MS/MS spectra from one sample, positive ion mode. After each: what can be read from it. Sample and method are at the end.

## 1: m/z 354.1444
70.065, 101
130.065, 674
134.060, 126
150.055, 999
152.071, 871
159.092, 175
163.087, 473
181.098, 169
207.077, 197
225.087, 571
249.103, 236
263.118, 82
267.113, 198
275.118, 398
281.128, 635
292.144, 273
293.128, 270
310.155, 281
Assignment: Ion C19H20N3O4+, likely [M+H]+ of C19H19N3O4; structure open. (p = 0.87). Retention time: 154 s.
Assigned peaks: 310.155 = C18H20N3O2+ (CO2 lost) | 293.128 = C18H17N2O2+ (CH3NO2 lost) | 292.144 = C18H18N3O+ (CH2O3 lost) | 281.128 = C17H17N2O2+ (C2H3NO2 lost) | 275.118 = C18H15N2O+ (CH5NO3 lost) | 267.113 = C16H15N2O2+ (C3H5NO2 lost) | 263.118 = C17H15N2O+ (C2H5NO3 lost) | 249.103 = C16H13N2O+ (C3H7NO3 lost) | 225.087 = C10H13N2O4+ (C9H7N lost) | 207.077 = C10H11N2O3+ (C9H9NO lost) | 181.098 = C9H13N2O2+ (C10H7NO2 lost) | 163.087 = C9H11N2O+ (C10H9NO3 lost) | 159.092 = C10H11N2+ (C9H9NO4 lost) | 152.071 = C8H10NO2+ | 150.055 = C8H8NO2+ | 134.060 = C8H8NO+ | 130.065 = C9H8N+ | 70.065 = C4H8N+
Possible structures for C19H19N3O4 [M+H]+ (probability): Cc1ncc(CO)c(C2NC(C(=O)O)Cc3c2[nH]c2ccccc32)c1O (46%) | Cc1ncc(CO)c(C=NC(Cc2c[nH]c3ccccc23)C(=O)O)c1O (9%) | O=C(O)C1=CC(=CC=NC(Cc2c[nH]c3ccccc23)C(=O)O)CCN1 (3%) | something else (42%)

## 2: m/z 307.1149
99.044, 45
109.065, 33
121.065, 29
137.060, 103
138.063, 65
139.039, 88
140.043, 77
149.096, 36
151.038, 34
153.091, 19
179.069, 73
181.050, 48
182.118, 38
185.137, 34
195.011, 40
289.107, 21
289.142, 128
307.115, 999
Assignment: By mass alone: 149.096 C10H13O+, 139.039 C7H7O3+, 121.065 C8H9O+, 109.065 C7H9O+, 99.044 C5H7O2+. Retention time: 153 s.

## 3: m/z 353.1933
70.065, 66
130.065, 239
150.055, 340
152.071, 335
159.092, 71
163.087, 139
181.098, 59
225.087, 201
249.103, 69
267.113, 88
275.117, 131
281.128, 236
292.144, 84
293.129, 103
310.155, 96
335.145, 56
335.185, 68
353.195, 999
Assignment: By mass alone: 159.092 C10H11N2+, 152.071 C8H10NO2+, 130.065 C9H8N+, 70.065 C4H8N+. Possible markers: 159.092 (tryptophan immonium), 130.065 (indole methylene), 70.065 (proline immonium). Candidate ion formulas, none certain: C15H25N6O4+ 0.11. Retention time: 152 s.

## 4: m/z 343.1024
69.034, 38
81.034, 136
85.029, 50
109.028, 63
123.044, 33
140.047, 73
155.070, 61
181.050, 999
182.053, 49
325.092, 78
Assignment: [M+H-H2O]+ of C15H20O10; a weak lead is COc1cc(C(=O)OCC2OC(O)C(O)C(O)C2O)cc(OC)c1O or something close to it. (p = 0.52). Retention time: 149 s.
Assigned peaks: 325.092 = C15H17O8+ (H2O lost) | 181.050 = C9H9O4+ (C6H10O5 lost) | 155.070 = C8H11O3+ (C7H8O6 lost) | 109.028 = C6H5O2+ | 85.029 = C4H5O2+ | 81.034 = C5H5O+
Possible structures for C15H20O10 [M+H-H2O]+ (probability): COc1cc(C(=O)OCC2OC(O)C(O)C(O)C2O)cc(OC)c1O (36%) | Benzoic acid + 1O, 2MeO, O-Hex, COc1cc(C(=O)OC2OC(CO)C(O)C(O)C2O)cc(OC)c1O (5%) | something else (59%)

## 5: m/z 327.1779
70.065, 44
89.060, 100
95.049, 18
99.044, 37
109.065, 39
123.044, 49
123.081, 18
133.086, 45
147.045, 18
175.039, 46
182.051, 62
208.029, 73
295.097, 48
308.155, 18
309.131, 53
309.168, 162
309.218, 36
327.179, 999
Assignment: Precursor loses H2O to 309.168. By mass alone: 123.081 C8H11O+, 123.044 C7H7O2+, 109.065 C7H9O+, 99.044 C5H7O2+, 95.049 C6H7O+, 89.060 C4H9O2+, 70.065 C4H8N+. Possible markers: 89.060 (polyethylene glycol unit), 70.065 (proline immonium). Retention time: 150 s.

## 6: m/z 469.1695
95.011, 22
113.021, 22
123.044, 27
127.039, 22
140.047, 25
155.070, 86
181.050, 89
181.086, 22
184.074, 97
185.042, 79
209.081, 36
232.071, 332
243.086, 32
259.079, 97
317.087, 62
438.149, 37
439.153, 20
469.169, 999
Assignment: Ion C20H30NaO11+, likely [M+Na]+ of C20H30O11; structure open. This scan alone may not settle the call. (p = 0.73). Retention time: 148 s.
Assigned peaks: 469.169 = precursor | 438.149 = C19H27NaO10+• | 317.087 = C13H17O9+ (C7H13NaO2 lost) | 259.079 = C9H16NaO7+ | 243.086 = C11H15O6+ | 232.071 = C11H13NaO4+• | 209.081 = C11H13O4+ | 185.042 = C6H10NaO5+ | 184.074 = C9H12O4+• | 181.086 = C10H13O3+ | 181.050 = C9H9O4+ | 155.070 = C8H11O3+ | 127.039 = C6H7O3+ | 123.044 = C7H7O2+ | 113.021 = C3H6NaO3+ | 95.011 = C3H4NaO2+
Possible structures for C20H30O11 [M+Na]+ (probability): COc1cc(C=CCO)cc(OC)c1OC(CO)COC1OC(CO)C(O)C(O)C1O (45%) | something else (55%)

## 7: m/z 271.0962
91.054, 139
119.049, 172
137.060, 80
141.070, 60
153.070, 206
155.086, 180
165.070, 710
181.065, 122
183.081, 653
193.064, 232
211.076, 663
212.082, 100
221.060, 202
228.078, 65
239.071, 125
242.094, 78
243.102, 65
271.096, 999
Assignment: [M+H]+ of C16H14O4; a weak lead is COc1cc(C=Cc2ccc(O)c(C=O)c2)ccc1O or something close to it. Class: Stilbenes. (p = 0.50). Retention time: 156 s.
Assigned peaks: 271.096 = precursor | 243.102 = C15H15O3+ (CO lost) | 242.094 = C15H14O3+• | 239.071 = C15H11O3+ (CH4O lost) | 221.060 = C15H9O2+ (CH6O2 lost) | 211.076 = C14H11O2+ (C2H4O2 lost) | 193.064 = C14H9O+ (C2H6O3 lost) | 183.081 = C13H11O+ (C3H4O3 lost) | 181.065 = C13H9O+ (C3H6O3 lost) | 165.070 = C13H9+ (C3H6O4 lost) | 155.086 = C12H11+ (C4H4O4 lost) | 153.070 = C12H9+ (C4H6O4 lost) | 141.070 = C11H9+ (C5H6O4 lost) | 137.060 = C8H9O2+ (C8H6O2 lost) | 119.049 = C8H7O+ (C8H8O3 lost) | 91.054 = C7H7+ (C9H8O4 lost)
Possible structures for C16H14O4 [M+H]+ (probability): COc1cc(C=Cc2ccc(O)c(C=O)c2)ccc1O (12%) | COc1cc(C=Cc2ccc(O)cc2)cc(C=O)c1O (in silico) (5%) | something else (83%)

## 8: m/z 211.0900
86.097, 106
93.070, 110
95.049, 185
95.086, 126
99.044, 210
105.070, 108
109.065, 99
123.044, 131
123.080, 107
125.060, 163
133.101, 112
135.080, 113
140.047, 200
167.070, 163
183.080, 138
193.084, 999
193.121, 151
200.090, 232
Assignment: By mass alone: 135.080 C9H11O+, 109.065 C7H9O+, 105.070 C8H9+, 95.086 C7H11+, 95.049 C6H7O+, 93.070 C7H9+, 86.097 C5H12N+. Retention time: 148 s.

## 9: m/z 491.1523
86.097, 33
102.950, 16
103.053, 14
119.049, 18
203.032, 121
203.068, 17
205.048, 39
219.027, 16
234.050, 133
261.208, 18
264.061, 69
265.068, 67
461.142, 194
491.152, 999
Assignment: Precursor loses CH2O to 461.142. By mass alone: 86.097 C5H12N+. Possible markers: 86.097 (leucine or isoleucine immonium). Retention time: 147 s.

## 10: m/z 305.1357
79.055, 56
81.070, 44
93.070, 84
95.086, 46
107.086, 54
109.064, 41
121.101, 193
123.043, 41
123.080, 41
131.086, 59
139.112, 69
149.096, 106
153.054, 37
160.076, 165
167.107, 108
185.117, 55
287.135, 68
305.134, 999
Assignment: By mass alone: 149.096 C10H13O+, 139.112 C9H15O+, 131.086 C10H11+, 107.086 C8H11+, 95.086 C7H11+, 93.070 C7H9+, 81.070 C6H9+, 79.055 C6H7+. Retention time: 157 s.

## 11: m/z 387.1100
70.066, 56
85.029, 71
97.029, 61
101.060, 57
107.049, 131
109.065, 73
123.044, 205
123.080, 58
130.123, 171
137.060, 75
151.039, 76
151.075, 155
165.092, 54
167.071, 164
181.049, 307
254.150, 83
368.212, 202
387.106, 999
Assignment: By mass alone: 165.092 C10H13O2+, 130.123 C7H16NO+, 123.080 C8H11O+, 123.044 C7H7O2+, 109.065 C7H9O+, 101.060 C5H9O2+, 97.029 C5H5O2+, 85.029 C4H5O2+, 70.066 C4H8N+. Possible markers: 70.066 (proline immonium). Retention time: 158 s.

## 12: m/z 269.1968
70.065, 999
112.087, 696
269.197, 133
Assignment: Tentative composition C13H25N4O2+. (p = 0.71). Retention time: 154 s.
Assigned peaks: 269.197 = precursor | 112.087 = C5H10N3+ (C8H15NO2 lost) | 70.065 = C4H8N+ (C9H17N3O2 lost)

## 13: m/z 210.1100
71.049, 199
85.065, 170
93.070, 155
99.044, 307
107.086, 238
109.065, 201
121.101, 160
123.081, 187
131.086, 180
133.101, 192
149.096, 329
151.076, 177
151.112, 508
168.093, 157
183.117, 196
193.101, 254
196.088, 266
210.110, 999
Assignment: By mass alone: 99.044 C5H7O2+, 85.065 C5H9O+, 71.049 C4H7O+. Retention time: 153 s.

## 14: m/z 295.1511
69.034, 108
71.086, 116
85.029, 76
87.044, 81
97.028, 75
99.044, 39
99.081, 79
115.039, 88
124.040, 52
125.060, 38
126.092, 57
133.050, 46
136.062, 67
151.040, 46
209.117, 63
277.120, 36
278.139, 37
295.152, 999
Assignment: By mass alone: 136.062 C5H6N5+, 133.050 C5H9O4+, 126.092 C7H12NO+, 125.060 C7H9O2+, 115.039 C5H7O3+, 99.081 C6H11O+, 99.044 C5H7O2+, 97.028 C5H5O2+, 87.044 C4H7O2+, 85.029 C4H5O2+, 71.086 C5H11+, 69.034 C4H5O+. Possible markers: 136.062 (protonated adenine). Candidate ion formulas, none certain: C12H19N6O3+ 0.19. Retention time: 157 s.

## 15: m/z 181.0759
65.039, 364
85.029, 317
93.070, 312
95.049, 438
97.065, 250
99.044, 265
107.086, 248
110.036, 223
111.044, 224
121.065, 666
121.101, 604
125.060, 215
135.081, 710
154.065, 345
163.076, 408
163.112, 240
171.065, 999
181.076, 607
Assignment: Precursor loses HCN to 154.065. By mass alone: 107.086 C8H11+, 93.070 C7H9+, 65.039 C5H5+. Retention time: 149 s.

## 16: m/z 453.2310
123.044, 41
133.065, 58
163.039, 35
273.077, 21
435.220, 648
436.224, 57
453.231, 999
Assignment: Precursor loses H2O to 435.220. By mass alone: 123.044 C7H7O2+. Candidate ion formulas, none certain: C25H30FN4O3+ 0.09. Retention time: 151 s.

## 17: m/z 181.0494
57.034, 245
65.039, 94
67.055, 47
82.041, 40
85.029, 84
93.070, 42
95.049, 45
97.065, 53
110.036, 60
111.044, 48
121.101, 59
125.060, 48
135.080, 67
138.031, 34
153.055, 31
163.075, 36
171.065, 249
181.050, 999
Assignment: Ion formula C9H9O4+; adduct and structure open. May be an in-source fragment. (p = 1.00). Retention time: 154 s.
Assigned peaks: 181.050 = precursor | 153.055 = C8H9O3+ (CO lost) | 138.031 = C7H6O3+• | 125.060 = C7H9O2+ (C2O2 lost) | 111.044 = C6H7O2+ (C3H2O2 lost) | 110.036 = C6H6O2+• | 97.065 = C6H9O+ (C3O3 lost) | 95.049 = C6H7O+ (C3H2O3 lost) | 93.070 = C7H9+ (C2O4 lost) | 85.029 = C4H5O2+ (C5H4O2 lost) | 67.055 = C5H7+ (C4H2O4 lost) | 65.039 = C5H5+ (C4H4O4 lost) | 57.034 = C3H5O+ (C6H4O3 lost)

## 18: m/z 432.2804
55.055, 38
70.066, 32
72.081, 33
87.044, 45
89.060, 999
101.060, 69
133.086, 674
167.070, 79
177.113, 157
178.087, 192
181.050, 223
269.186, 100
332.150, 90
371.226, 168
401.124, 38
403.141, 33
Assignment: [M+NH4]+ of C18H38O10, probably Nonaethylene glycol, OCCOCCOCCOCCOCCOCCOCCOCCOCCO. Class: Organooxygen compounds. (p = 0.81). Retention time: 147 s.
Assigned peaks: 181.050 = C9H9O4+ | 178.087 = C10H12NO2+ | 177.113 = C8H17O4+ (piece *CCOCCOCCOCCO) | 167.070 = C9H11O3+ | 101.060 = C5H9O2+ | 89.060 = C4H9O2+ (piece *CCOCCO) | 87.044 = C4H7O2+
Possible structures for C18H38O10 [M+NH4]+ (probability): Nonaethylene glycol, OCCOCCOCCOCCOCCOCCOCCOCCOCCO (81%) | something else (19%)

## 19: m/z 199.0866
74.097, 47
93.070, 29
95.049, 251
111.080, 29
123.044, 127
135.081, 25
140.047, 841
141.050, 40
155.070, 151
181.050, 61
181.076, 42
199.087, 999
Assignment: Tentative composition C12H11N2O+. This spectrum alone may not be enough to confirm it. Retention time: 150 s.

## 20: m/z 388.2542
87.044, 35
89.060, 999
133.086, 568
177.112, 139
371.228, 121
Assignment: [M+NH4]+ of C16H34O9, probably Octaethylene glycol, OCCOCCOCCOCCOCCOCCOCCOCCO. Class: Organooxygen compounds. (p = 0.90). Retention time: 148 s.
Assigned peaks: 371.228 = C16H35O9+ (NH3 lost) | 177.112 = C8H17O4+ (piece *CCOCCOCCOCCO) | 89.060 = C4H9O2+ (piece *CCOCCO)
Possible structures for C16H34O9 [M+NH4]+ (probability): Octaethylene glycol, OCCOCCOCCOCCOCCOCCOCCOCCO (90%) | something else (10%)

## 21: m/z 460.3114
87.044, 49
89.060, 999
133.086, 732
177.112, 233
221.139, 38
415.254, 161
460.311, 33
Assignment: [M+NH4]+ of C20H42O10; best candidate, uncertain: PEG-10EO, CCOCCOCCOCCOCCOCCOCCOCCOCCOCCO. (p = 0.55). Retention time: 157 s.
Assigned peaks: 460.311 = precursor | 415.254 = C18H39O10+ (C2H7N lost) | 177.112 = C8H17O4+ | 89.060 = C4H9O2+ | 87.044 = C4H7O2+
Possible structures for C20H42O10 [M+NH4]+ (probability): PEG-10EO, CCOCCOCCOCCOCCOCCOCCOCCOCCOCCO (55%) | something else (45%)

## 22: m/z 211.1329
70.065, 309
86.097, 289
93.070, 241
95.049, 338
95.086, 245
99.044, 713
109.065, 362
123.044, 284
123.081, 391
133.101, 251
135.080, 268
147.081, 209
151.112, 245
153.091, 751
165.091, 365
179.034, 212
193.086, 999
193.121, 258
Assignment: Precursor loses C2H6O to 165.091, C2H4O2 to 151.112. By mass alone: 151.112 C10H15O+, 135.080 C9H11O+, 123.081 C8H11O+, 123.044 C7H7O2+, 109.065 C7H9O+, 99.044 C5H7O2+, 95.086 C7H11+, 95.049 C6H7O+, 93.070 C7H9+, 86.097 C5H12N+. Possible markers: 86.097 (leucine or isoleucine immonium). Retention time: 155 s.

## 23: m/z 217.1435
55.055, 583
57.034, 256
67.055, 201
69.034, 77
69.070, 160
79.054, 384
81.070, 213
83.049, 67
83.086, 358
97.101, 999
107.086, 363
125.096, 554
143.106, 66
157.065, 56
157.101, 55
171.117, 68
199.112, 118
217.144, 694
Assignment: A weak lead: MG 8:0;O, C11H22O5, [M+H-H2O]+. (p = 0.51). Retention time: 156 s.
Assigned peaks: 217.144 = precursor | 143.106 = C8H15O2+ (C3H6O2 lost) | 107.086 = C8H11+ (C3H10O4 lost) | 97.101 = C7H13+ (C4H8O4 lost) | 83.086 = C6H11+ (C5H10O4 lost) | 83.049 = C5H7O+ (C6H14O3 lost) | 81.070 = C6H9+ (C5H12O4 lost) | 79.054 = C6H7+ (C5H14O4 lost) | 69.070 = C5H9+ (C6H12O4 lost) | 69.034 = C4H5O+ (C7H16O3 lost) | 67.055 = C5H7+ (C6H14O4 lost) | 57.034 = C3H5O+ (C8H16O3 lost) | 55.055 = C4H7+ (C7H14O4 lost)

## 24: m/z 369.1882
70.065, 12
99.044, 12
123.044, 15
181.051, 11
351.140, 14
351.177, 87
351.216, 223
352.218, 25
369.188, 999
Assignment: Precursor loses H2O to 351.177. By mass alone: 123.044 C7H7O2+, 99.044 C5H7O2+, 70.065 C4H8N+. Retention time: 155 s.

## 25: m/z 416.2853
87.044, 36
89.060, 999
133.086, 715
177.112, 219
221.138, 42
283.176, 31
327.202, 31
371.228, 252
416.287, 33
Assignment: Ion C18H42NO9+, likely [M+NH4]+ of C18H38O9; structure open. Class: Organooxygen compounds. (p = 0.84). Retention time: 148 s.
Assigned peaks: 416.287 = precursor | 371.228 = C16H35O9+ (C2H7N lost) | 221.138 = C10H21O5+ (C8H21NO4 lost) | 177.112 = C8H17O4+ | 89.060 = C4H9O2+
Possible structures for C18H38O9 [M+NH4]+ (probability): 3,6,9,12,15,18,21,24-octaoxahexacosan-1-ol, CCOCCOCCOCCOCCOCCOCCOCCOCCO (41%) | something else (59%)

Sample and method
Source: Homo sapiens
Mass spectrometer: Q Exactive
Preparation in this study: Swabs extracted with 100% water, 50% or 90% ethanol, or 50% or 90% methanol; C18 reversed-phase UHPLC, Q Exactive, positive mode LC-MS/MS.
Run details: extract: 90% methanol; material: feces; swab type: S3; method: C18 RP-UHPLC Q Exactive positive
Project: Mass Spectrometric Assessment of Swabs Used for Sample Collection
Tags: Swab, metabolomics, GNPS, feces
MassIVE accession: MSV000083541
